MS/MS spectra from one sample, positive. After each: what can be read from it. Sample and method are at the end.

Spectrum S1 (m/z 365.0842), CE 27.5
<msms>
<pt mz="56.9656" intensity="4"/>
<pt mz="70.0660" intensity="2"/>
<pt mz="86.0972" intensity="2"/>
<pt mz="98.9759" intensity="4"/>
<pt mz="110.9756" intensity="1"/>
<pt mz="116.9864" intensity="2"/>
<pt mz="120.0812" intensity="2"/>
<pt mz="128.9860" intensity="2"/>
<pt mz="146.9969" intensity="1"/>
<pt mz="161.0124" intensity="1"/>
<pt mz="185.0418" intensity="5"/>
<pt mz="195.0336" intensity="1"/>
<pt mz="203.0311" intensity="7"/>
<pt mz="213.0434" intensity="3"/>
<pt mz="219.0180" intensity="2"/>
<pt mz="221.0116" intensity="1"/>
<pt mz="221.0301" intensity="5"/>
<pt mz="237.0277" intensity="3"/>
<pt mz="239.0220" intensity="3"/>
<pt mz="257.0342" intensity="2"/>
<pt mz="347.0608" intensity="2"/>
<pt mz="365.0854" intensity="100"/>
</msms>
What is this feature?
Likely calcium adduct ion: CaC9H22N2O9Na+. Estimated probability 0.53.

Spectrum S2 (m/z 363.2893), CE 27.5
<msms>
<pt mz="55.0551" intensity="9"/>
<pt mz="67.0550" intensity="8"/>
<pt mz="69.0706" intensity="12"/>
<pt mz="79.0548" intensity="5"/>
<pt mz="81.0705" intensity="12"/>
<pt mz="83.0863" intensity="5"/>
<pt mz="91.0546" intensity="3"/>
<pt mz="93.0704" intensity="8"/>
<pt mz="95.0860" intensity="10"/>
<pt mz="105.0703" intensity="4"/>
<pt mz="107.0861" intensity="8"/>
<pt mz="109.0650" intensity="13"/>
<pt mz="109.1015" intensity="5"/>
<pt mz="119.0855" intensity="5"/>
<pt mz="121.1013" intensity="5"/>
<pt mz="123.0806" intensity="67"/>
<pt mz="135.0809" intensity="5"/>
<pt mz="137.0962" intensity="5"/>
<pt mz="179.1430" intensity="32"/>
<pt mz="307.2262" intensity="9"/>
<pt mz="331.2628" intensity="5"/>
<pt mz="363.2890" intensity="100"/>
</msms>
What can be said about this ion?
[M+H]+ of C23H38O3; a weak lead is methyl 11-(3,4-dimethyl-5-pentylfuran-2-yl)undec-10-enoate, CCCCCc1oc(C=CCCCCCCCCC(=O)OC)c(C)c1C or something close to it. Class: Fatty Acyls. Estimated probability 0.56.
Peaks: 363.2890: precursor; 331.2628: C22H35O2+; 307.2262: C19H31O3+; 179.1430: C12H19O+; 137.0962: C9H13O+; 135.0809: C9H11O+; 123.0806: C8H11O+; 121.1013: C9H13+; 119.0855: C9H11+; 109.1015: C8H13+; 109.0650: C7H9O+; 107.0861: C8H11+; 105.0703: C8H9+; 95.0860: C7H11+; 93.0704: C7H9+; 91.0546: C7H7+; 83.0863: C6H11+; 81.0705: C6H9+; 79.0548: C6H7+; 69.0706: C5H9+; 67.0550: C5H7+; 55.0551: C4H7+
Chance of each structure for C23H38O3 [M+H]+: methyl 11-(3,4-dimethyl-5-pentylfuran-2-yl)undec-10-enoate, CCCCCc1oc(C=CCCCCCCCCC(=O)OC)c(C)c1C (56%); something else (44%)

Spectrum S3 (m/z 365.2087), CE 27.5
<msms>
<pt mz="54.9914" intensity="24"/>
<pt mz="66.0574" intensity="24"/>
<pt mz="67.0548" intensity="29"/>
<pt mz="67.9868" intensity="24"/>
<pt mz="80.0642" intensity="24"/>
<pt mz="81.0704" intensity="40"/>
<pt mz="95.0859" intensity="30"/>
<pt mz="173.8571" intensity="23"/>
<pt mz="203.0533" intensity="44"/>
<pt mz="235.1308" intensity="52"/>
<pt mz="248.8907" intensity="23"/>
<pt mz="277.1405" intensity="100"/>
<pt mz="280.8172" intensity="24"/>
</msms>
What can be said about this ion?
Low-mass fragments fit 95.0859 C7H11+, 81.0704 C6H9+, 67.0548 C5H7+. No confident formula. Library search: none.

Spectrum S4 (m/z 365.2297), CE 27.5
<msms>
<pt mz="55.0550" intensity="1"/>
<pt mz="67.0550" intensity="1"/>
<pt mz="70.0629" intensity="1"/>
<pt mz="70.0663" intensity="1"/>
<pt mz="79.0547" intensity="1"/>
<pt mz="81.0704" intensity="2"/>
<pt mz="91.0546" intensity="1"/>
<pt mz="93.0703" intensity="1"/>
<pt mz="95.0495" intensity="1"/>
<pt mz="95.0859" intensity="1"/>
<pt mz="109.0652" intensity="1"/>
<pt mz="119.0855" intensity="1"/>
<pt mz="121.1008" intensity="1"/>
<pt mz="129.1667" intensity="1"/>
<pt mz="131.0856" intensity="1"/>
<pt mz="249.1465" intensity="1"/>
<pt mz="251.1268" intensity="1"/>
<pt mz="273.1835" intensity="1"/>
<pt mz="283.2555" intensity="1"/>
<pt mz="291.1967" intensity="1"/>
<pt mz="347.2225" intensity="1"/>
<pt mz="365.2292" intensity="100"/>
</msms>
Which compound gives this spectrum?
Low-mass fragments fit 131.0856 C10H11+, 121.1008 C9H13+, 119.0855 C9H11+, 109.0652 C7H9O+, 95.0859 C7H11+, 95.0495 C6H7O+, 93.0703 C7H9+, 91.0546 C7H7+, 81.0704 C6H9+, 79.0547 C6H7+, 67.0550 C5H7+, 55.0550 C4H7+. No confident formula. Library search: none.

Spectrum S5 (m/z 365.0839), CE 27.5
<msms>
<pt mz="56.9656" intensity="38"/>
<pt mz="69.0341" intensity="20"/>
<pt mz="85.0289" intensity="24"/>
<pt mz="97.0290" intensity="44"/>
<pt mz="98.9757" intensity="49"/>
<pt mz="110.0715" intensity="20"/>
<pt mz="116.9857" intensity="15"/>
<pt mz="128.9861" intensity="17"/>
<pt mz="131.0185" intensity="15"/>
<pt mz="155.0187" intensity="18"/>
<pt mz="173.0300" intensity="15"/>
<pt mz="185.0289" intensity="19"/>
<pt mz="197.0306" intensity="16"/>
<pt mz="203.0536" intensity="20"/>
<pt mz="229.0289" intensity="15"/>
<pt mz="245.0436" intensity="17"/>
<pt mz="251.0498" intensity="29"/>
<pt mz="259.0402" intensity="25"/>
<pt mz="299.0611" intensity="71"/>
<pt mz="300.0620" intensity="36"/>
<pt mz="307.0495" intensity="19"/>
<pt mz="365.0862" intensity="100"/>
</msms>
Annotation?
Low-mass fragments fit 110.0715 C5H8N3+, 97.0290 C5H5O2+, 85.0289 C4H5O2+, 69.0341 C4H5O+. No confident formula. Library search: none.

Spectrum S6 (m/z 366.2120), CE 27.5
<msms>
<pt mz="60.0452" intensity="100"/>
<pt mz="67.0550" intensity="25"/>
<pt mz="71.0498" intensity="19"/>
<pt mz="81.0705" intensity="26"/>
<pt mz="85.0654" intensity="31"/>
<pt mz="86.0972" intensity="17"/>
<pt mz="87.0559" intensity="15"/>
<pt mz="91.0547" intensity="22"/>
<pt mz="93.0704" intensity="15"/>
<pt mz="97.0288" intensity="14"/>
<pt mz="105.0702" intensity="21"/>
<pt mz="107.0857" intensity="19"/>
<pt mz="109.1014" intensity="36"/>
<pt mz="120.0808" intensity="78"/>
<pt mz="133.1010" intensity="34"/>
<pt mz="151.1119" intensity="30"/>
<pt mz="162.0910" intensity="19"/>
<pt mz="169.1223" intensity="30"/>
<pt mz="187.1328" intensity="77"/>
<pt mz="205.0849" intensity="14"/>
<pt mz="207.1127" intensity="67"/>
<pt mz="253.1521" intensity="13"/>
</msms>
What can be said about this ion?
Tentative composition C16H32NO8+. Estimated probability 0.57.
Peaks: 187.1328: C10H19O3+; 169.1223: C10H17O2+; 162.0910: C10H12NO+; 151.1119: C10H15O+; 133.1010: C10H13+; 109.1014: C8H13+; 107.0857: C8H11+; 105.0702: C8H9+; 97.0288: C5H5O2+; 93.0704: C7H9+; 91.0547: C7H7+; 85.0654: C5H9O+; 81.0705: C6H9+; 71.0498: C4H7O+; 67.0550: C5H7+

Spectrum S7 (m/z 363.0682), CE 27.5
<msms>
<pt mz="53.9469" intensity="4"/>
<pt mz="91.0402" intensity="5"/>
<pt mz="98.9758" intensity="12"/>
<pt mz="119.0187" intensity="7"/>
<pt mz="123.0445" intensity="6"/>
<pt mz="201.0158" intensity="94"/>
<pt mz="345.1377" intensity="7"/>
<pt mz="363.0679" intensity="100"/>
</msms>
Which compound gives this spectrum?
[M+Na]+ of C15H16O9; a weak lead is Esculin, O=c1ccc2cc(OC3OC(CO)C(O)C(O)C3O)c(O)cc2o1 or something close to it. Class: Coumarins and derivatives. Estimated probability 0.61.
Peaks: 363.0679: precursor; 201.0158: C9H6NaO4+; 123.0445: C7H7O2+
Chance of each structure for C15H16O9 [M+Na]+: Esculin, O=c1ccc2cc(OC3OC(CO)C(O)C(O)C3O)c(O)cc2o1 (61%); Daphnin, O=c1ccc2ccc(OC3OC(CO)C(O)C(O)C3O)c(O)c2o1 (8%); something else (31%)

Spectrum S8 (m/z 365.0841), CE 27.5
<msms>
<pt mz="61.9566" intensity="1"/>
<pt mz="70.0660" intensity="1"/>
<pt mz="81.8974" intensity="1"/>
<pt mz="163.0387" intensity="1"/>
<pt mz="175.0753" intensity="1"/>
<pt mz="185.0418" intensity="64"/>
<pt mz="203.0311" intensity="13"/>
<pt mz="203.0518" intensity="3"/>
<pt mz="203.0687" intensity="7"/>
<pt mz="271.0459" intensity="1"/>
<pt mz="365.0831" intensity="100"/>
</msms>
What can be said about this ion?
[M+Na]+ of C15H18O9; a weak lead is Caffeic acid hexoside, O=C(C=Cc1ccc(O)c(O)c1)OC1OC(CO)C(O)C(O)C1O or something close to it. Estimated probability 0.70.
Peaks: 365.0831: precursor; 203.0687: C10H12NaO3+; 203.0311: C9H8NaO4+; 185.0418: C6H10NaO5+
Chance of each structure for C15H18O9 [M+Na]+: Caffeic acid hexoside, O=C(C=Cc1ccc(O)c(O)c1)OC1OC(CO)C(O)C(O)C1O (32%); Glucocaffeic acid, O=C(O)C=Cc1ccc(OC2OC(CO)C(O)C(O)C2O)c(O)c1 (6%); Caffeic acid 3-glucoside, O=C(O)C=Cc1ccc(O)c(OC2OC(CO)C(O)C(O)C2O)c1 (5%); O=C(O)C(=Cc1ccc(O)cc1)OC1OC(CO)C(O)C(O)C1O (4%); something else (53%)

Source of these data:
Study organism: Clematis chinensis
Instrument: Q Exactive
Dataset: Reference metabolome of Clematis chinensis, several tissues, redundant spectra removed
